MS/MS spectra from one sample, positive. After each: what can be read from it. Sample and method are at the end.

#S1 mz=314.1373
{"msms": {"95.0850": 2, "105.0331": [33, "C7H5O+"], "106.0355": 2, "107.0843": 3, "121.1006": 2, "133.1004": 2, "149.0591": [100, "C9H9O2+ (C9H11NO2 lost)"], "150.0628": 11, "189.0441": 1, "213.0432": 2, "231.0508": 2, "245.0696": 5, "249.0635": 2, "263.0771": 2}}
Result: Tentative composition C18H20NO4+. This scan alone may not settle the call. Eluted at 5.6 min.

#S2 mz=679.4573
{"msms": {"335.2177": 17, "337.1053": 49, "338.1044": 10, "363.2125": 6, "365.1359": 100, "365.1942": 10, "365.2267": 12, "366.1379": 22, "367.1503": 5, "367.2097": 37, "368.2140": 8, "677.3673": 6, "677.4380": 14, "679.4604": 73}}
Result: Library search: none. Ranked ion formulas (unconfirmed): C35H68O10P+ (score 0.09, explains 94%). Eluted at 5.9 min.

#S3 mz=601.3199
{"msms": {"125.0956": [33, "C8H13O+"], "141.0891": 18, "171.1012": [15, "C9H15O3+"], "189.1100": 34, "227.1271": [100, "C12H19O4+"], "228.1279": 19, "261.1071": 17, "365.1376": 59, "395.2061": [20, "C21H31O7+"], "397.2234": [33, "C21H33O7+"], "413.2161": [65, "C21H33O8+ (C9H16O4 lost)"], "583.3105": [31, "C30H47O11+ (H2O lost)"], "598.3516": 20, "599.3375": 18}}
Result: Tentative composition C30H49O12+. Eluted at 5.7 min.

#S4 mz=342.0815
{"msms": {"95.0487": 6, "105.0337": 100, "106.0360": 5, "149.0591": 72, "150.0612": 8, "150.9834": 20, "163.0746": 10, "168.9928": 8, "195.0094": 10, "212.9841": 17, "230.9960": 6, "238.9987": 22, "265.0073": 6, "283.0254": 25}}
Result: Reads as calcium adduct ion (CaC17H19N2OCl+). Eluted at 6.0 min.

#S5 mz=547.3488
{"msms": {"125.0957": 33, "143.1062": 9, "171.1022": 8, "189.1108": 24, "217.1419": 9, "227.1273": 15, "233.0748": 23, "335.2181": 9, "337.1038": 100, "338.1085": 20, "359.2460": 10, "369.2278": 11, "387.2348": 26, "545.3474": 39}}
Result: Tentative composition C28H51O10+. This scan alone may not settle the call. Eluted at 5.6 min.

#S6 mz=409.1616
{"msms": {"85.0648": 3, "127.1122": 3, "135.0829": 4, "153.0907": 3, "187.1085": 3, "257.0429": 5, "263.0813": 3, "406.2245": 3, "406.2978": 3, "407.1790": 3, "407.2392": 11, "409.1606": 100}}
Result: Tentative composition C22H26NaO6+. This scan alone may not settle the call. Eluted at 5.3 min.

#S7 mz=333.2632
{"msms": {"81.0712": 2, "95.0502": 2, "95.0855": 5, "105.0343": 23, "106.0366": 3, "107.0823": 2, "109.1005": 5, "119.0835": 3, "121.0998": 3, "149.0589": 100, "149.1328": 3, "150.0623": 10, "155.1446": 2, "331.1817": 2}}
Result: Composition C18H37O5+; not identified further. This scan alone may not settle the call. Eluted at 5.5 min.

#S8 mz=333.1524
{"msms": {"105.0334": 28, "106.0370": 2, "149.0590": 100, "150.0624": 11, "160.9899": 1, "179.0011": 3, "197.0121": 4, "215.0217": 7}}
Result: Tentatively Diethylene glycol dibenzoate, O=C(OCCOCCOC(=O)c1ccccc1)c1ccccc1 (C18H18O5, [M+NH4]+). What was isolated is the M+1 isotope of that ion. Eluted at 6.0 min.

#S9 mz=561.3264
{"msms": {"125.0952": [93, "C8H13O+"], "157.0843": [41, "C8H13O3+"], "171.1014": [35, "C9H15O3+"], "189.1104": [76, "C9H17O4+"], "213.1114": [58, "C11H17O4+"], "227.1265": [100, "C12H19O4+"], "245.1374": [43, "C12H21O5+"], "355.2112": [50, "C19H31O6+"], "373.2212": [68, "C19H33O7+ (C9H16O4 lost)"], "387.2374": [32, "C20H35O7+ (C8H14O4 lost)"], "401.2156": [28, "C20H33O8+ (C8H16O3 lost)"], "525.3062": [29, "C28H45O9+ (2 H2O lost)"], "543.3124": [38, "C28H47O10+ (H2O lost)"], "559.3192": 40}}
Result: Tentative composition C28H49O11+. Eluted at 5.5 min.

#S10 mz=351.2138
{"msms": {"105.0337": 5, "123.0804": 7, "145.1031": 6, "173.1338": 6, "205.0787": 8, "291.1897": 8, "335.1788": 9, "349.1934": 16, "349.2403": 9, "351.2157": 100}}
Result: Tentative composition C20H31O5+. This scan alone may not settle the call. Eluted at 5.5 min.

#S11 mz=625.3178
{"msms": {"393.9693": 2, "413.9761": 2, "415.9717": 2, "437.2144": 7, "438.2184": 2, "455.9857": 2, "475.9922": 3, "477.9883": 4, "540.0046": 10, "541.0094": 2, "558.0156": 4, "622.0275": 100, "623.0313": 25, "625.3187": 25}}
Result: Tentative composition C30H50NaO12+. This scan alone may not settle the call. Some main peaks are unassigned, so the spectrum may be mixed. Eluted at 5.8 min.

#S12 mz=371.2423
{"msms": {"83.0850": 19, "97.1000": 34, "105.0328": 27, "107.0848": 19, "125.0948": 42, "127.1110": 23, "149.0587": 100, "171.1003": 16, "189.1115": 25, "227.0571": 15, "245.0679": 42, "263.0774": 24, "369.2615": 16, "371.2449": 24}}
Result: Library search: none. Formula: undetermined. Small ions: 97.1000 C7H13+, 83.0850 C6H11+. Eluted at 6.1 min.

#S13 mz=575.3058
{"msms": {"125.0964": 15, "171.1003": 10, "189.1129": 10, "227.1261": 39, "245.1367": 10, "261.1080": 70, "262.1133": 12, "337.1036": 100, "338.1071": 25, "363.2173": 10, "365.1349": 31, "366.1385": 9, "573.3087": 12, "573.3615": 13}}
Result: Tentative composition C28H47O12+. This scan alone may not settle the call. Some main peaks are unassigned, so the spectrum may be mixed. Eluted at 5.5 min.

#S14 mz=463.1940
{"msms": {"125.0942": [4, "C6H14NaO+"], "135.1142": 3, "171.1016": [3, "C9H15O3+"], "227.1239": [4, "C10H20NaO4+"], "233.0770": [6, "C11H14NaO4+"], "243.0817": 4, "245.1371": 3, "255.1579": 5, "347.1086": [14, "C16H20NaO7+ (C6H12O2 lost)"], "348.1126": 3, "444.2745": 3, "461.2131": 5, "461.2522": 8, "463.1929": [100, "C22H32NaO9+ precursor"]}}
Result: Tentative composition C22H32NaO9+. This scan alone may not settle the call. Eluted at 5.4 min.

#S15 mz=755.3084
{"msms": {"253.1570": 10, "313.1791": 7, "409.2530": 3, "515.2260": 4, "575.2443": [9, "C28H40NaO11+ (C6H12O6 lost)"], "576.2484": 3, "635.2641": 15, "636.2652": 5, "695.2876": [41, "C32H48NaO15+ (C2H4O2 lost)"], "696.2929": 16, "697.2961": 3, "753.3615": 3, "753.4120": 3, "755.3099": [100, "C34H52NaO17+ precursor"]}}
Result: Tentative composition C34H52NaO17+. Eluted at 5.5 min.

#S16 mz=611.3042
{"msms": {"125.0948": 2, "197.0785": [3, "C8H14NaO4+"], "211.0933": [5, "C9H16NaO4+"], "213.1121": 2, "227.1261": 3, "365.1378": 1, "401.2181": 1, "415.2392": 1, "423.1985": 18, "424.2029": 4, "437.2138": 11, "438.2165": 2, "609.3216": 3, "611.3042": [100, "C29H48NaO12+ precursor"]}}
Result: Tentative composition C29H48NaO12+. Eluted at 5.6 min.

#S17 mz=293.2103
{"msms": {"79.0562": [9, "C6H7+"], "93.0699": [9, "C7H9+"], "95.0491": [27, "C6H7O+ (C12H22O2 lost)"], "105.0702": [6, "C8H9+ (C10H20O3 lost)"], "107.0498": [8, "C7H7O+ (C11H22O2 lost)"], "119.0829": 10, "121.0644": [16, "C8H9O+ (C10H20O2 lost)"], "149.0963": [9, "C10H13O+ (C8H16O2 lost)"], "151.1106": [62, "C10H15O+ (C8H14O2 lost)"], "177.1280": [7, "C12H17O+ (C6H12O2 lost)"], "179.1411": 8, "247.2071": [9, "C17H27O+ (CH2O2 lost)"], "291.1842": 6, "293.2110": [100, "C18H29O3+ precursor"]}}
Result: Tentative composition C18H29O3+. Eluted at 6.2 min.

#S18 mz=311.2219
{"msms": {"81.0704": [5, "C6H9+"], "95.0477": [6, "C6H7O+"], "95.0859": [5, "C7H11+"], "105.0330": [32, "C7H5O+"], "107.0869": [10, "C8H11+"], "109.0638": [6, "C7H9O+"], "109.0995": [5, "C8H13+"], "111.0796": [5, "C7H11O+"], "121.1008": [6, "C9H13+ (C9H18O4 lost)"], "133.1013": [5, "C10H13+ (C8H18O4 lost)"], "149.0591": [100, "C9H9O2+ (C9H22O2 lost)"], "247.0832": 5, "293.2135": [17, "C18H29O3+ (H2O lost)"], "294.2130": 5}}
Result: Likely formula C18H30O4 ([M+H]+, ion C18H31O4+). Eluted at 6.3 min.

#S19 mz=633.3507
{"msms": {"89.0605": [47, "C4H9O2+"], "125.0936": 27, "133.0856": [45, "C6H13O3+"], "189.1109": [60, "C9H17O4+"], "227.1284": [100, "C12H19O4+"], "245.1374": [43, "C12H21O5+"], "319.1879": [52, "C19H27O4+"], "337.1038": 34, "397.2206": [27, "C21H33O7+"], "399.2386": [25, "C21H35O7+"], "415.2350": [25, "C21H35O8+"], "427.2291": [28, "C22H35O8+"], "445.2480": [48, "C22H37O9+ (C9H16O4 lost)"], "631.3574": 52}}
Result: Tentative composition C31H53O13+. Eluted at 5.6 min.

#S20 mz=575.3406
{"msms": {"125.0960": [46, "C8H13O+"], "171.1019": [40, "C9H15O3+"], "189.1109": [69, "C9H17O4+"], "227.1272": [100, "C12H19O4+"], "245.1377": [37, "C12H21O5+"], "261.1079": 62, "337.1046": 86, "338.1066": 18, "365.1350": 34, "369.2278": [38, "C20H33O6+"], "387.2371": [48, "C20H35O7+ (C9H16O4 lost)"], "415.2329": [23, "C21H35O8+ (C8H16O3 lost)"], "539.3214": [20, "C29H47O9+ (2 H2O lost)"], "557.3353": [18, "C29H49O10+ (H2O lost)"]}}
Result: Tentative composition C29H51O11+. Eluted at 5.7 min.

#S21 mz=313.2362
{"msms": {"81.0706": [9, "C6H9+"], "93.0694": [7, "C7H9+"], "105.0329": [34, "C7H5O+"], "107.0855": [9, "C8H11+"], "109.1015": [7, "C8H13+"], "123.1156": [7, "C9H15+ (C9H18O4 lost)"], "127.1111": [8, "C8H15O+ (C10H18O3 lost)"], "133.1000": [9, "C10H13+ (C8H20O4 lost)"], "147.1163": [10, "C11H15+ (C7H18O4 lost)"], "149.0588": [100, "C9H9O2+ (C9H24O2 lost)"], "165.1256": 8, "179.1415": [18, "C12H19O+ (C6H14O3 lost)"], "277.2159": [18, "C18H29O2+ (2 H2O lost)"], "295.2249": [17, "C18H31O3+ (H2O lost)"]}}
Result: Likely formula C18H32O4 ([M+H]+, ion C18H33O4+). Eluted at 5.9 min.

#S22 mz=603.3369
{"msms": {"97.1009": [9, "C7H13+"], "125.0955": [31, "C8H13O+"], "153.0907": [14, "C9H13O2+"], "171.1004": [24, "C9H15O3+"], "189.1117": [42, "C9H17O4+"], "227.1270": [100, "C12H19O4+"], "228.1305": 12, "245.1367": [11, "C12H21O5+"], "397.2209": [56, "C21H33O7+"], "398.2252": 16, "415.2325": [58, "C21H35O8+ (C9H16O4 lost)"], "416.2351": 16, "567.3171": [13, "C30H47O10+ (2 H2O lost)"], "585.3282": [14, "C30H49O11+ (H2O lost)"]}}
Result: Tentative composition C30H51O12+. Eluted at 5.8 min.

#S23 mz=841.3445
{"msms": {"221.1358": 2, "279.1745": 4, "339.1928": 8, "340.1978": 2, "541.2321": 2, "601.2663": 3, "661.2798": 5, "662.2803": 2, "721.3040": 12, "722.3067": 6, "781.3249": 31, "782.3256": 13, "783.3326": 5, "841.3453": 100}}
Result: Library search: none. Formula: undetermined. Precursor loses C2H4O2 to 781.3249, C6H12O6 to 661.2798. Eluted at 5.7 min.

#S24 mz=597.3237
{"msms": {"125.0958": [4, "C8H13O+"], "133.0830": 3, "189.1124": [5, "C9H17O4+"], "211.0953": 4, "227.1271": 9, "337.1051": 5, "338.1065": 3, "409.2202": 18, "410.2186": 4, "437.2173": [7, "C21H34NaO8+ (C8H16O3 lost)"], "438.2228": 3, "594.3297": 3, "595.3432": 33, "597.3241": [100, "C29H50NaO11+ precursor"]}}
Result: Composition C29H50NaO11+; not identified further. Eluted at 5.7 min.

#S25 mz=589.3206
{"msms": {"125.0953": [30, "C8H13O+"], "153.0909": [16, "C9H13O2+"], "157.0850": [15, "C8H13O3+"], "171.1005": [21, "C9H15O3+"], "189.1107": [39, "C9H17O4+"], "213.1118": [45, "C11H17O4+"], "227.1266": [100, "C12H19O4+"], "245.1382": [14, "C12H21O5+"], "383.2055": [62, "C20H31O7+"], "397.2230": [25, "C21H33O7+ (C8H16O5 lost)"], "401.2165": [54, "C20H33O8+ (C9H16O4 lost)"], "415.2308": [28, "C21H35O8+ (C8H14O4 lost)"], "553.3002": [18, "C29H45O10+ (2 H2O lost)"], "571.3077": [24, "C29H47O11+ (H2O lost)"]}}
Result: Tentative composition C29H49O12+. Eluted at 5.6 min.

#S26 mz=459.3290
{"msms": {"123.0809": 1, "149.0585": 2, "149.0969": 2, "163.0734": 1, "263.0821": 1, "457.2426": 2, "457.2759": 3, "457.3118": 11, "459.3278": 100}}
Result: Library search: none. Ranked ion formulas (unconfirmed): C23H48NaO7+ (score 0.08, explains 66%). Eluted at 5.6 min.

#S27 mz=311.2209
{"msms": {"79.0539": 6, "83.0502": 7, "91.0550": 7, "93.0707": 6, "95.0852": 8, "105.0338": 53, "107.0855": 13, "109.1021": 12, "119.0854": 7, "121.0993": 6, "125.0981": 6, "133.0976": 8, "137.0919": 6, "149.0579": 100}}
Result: Composition C18H31O4+; not identified further. Some main peaks are unassigned, so the spectrum may be mixed. Eluted at 5.5 min.

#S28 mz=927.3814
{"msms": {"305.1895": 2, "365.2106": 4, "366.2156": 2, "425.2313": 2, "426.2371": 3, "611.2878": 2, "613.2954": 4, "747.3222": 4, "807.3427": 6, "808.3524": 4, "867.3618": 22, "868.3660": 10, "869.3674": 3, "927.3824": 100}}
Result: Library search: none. Formula: undetermined. Precursor loses C2H4O2 to 867.3618, C6H12O6 to 747.3222. Eluted at 5.9 min.

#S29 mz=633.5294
{"msms": {"105.0327": 3, "149.0589": [100, "C9H9O2+"], "150.0627": 9, "155.1432": 2, "245.2259": [6, "C18H29+"], "253.2526": 3, "263.2365": [10, "C18H31O+"], "279.2323": 4, "281.2464": [19, "C18H33O2+"], "282.2501": 4, "299.2567": [14, "C18H35O3+"], "300.2616": 3, "315.1223": 3, "318.2985": 2}}
Result: Tentative composition C36H73O8+. Eluted at 6.1 min.
Structure candidates for C18H36O4 [2M+H]+, most likely first: 9,10-Dihydroxystearic acid, CCCCCCCCC(O)C(O)CCCCCCCC(=O)O, p=30% | not listed, p=70%

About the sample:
Organism: Homo sapiens
Instrument: maXis
Study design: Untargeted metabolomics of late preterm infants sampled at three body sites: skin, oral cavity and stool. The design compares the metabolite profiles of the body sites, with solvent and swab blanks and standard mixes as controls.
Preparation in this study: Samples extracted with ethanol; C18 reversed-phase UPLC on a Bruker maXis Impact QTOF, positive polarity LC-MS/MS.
Method: C18 RP-UPLC maXis Impact positive mode
Clinical group: healthy late preterm infant
Material: skin swab
Accession: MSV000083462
